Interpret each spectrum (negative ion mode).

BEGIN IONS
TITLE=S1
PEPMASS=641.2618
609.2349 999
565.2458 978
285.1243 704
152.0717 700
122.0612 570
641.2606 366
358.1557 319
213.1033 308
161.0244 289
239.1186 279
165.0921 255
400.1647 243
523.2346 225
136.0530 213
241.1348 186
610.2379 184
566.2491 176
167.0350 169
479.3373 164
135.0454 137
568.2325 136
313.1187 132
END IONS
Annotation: Ion formula C35H37N4O8-; adduct and structure open. Estimated probability 1.00. Energy setting: 27.5.
Annotated peaks: m/z 641.2606 C35H37N4O8- (precursor); m/z 568.2325 C32H32N4O6-•; m/z 565.2458 C33H33N4O5-; m/z 400.1647 C21H24N2O6-•; m/z 285.1243 C16H17N2O3-; m/z 241.1348 C15H17N2O-; m/z 239.1186 C15H15N2O-; m/z 213.1033 C13H13N2O-; m/z 167.0350 C8H7O4-; m/z 165.0921 C10H13O2-; m/z 161.0244 C9H5O3-; m/z 152.0717 C8H10NO2-; m/z 136.0530 C8H8O2-•; m/z 135.0454 C8H7O2-; m/z 122.0612 C7H8NO-

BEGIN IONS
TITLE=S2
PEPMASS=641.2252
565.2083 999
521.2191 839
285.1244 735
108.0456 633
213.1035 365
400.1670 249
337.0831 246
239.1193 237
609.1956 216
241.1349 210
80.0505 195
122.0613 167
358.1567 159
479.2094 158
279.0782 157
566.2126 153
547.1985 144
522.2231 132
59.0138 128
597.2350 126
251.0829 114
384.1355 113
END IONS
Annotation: Small ions: 122.0613 C7H8NO-, 108.0456 C6H6NO-, 80.0505 C5H6N-, 59.0138 C2H3O2-. Energy setting: 27.5.

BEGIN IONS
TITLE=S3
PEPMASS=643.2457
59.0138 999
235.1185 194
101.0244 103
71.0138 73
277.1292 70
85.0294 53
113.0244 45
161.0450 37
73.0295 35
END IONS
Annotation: Tentative composition C26H43O18-. Estimated probability 0.83. Energy setting: 27.5.
Annotated peaks: m/z 277.1292 C12H21O7-; m/z 235.1185 C10H19O6-; m/z 113.0244 C5H5O3-; m/z 101.0244 C4H5O3-; m/z 85.0294 C4H5O2-; m/z 71.0138 C3H3O2-; m/z 59.0138 C2H3O2-

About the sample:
Species named by the depositors: Perilla frutescens
Acquired on: Q Exactive
Project: Reference metabolome of Perilla frutescens, several tissues, redundant spectra removed
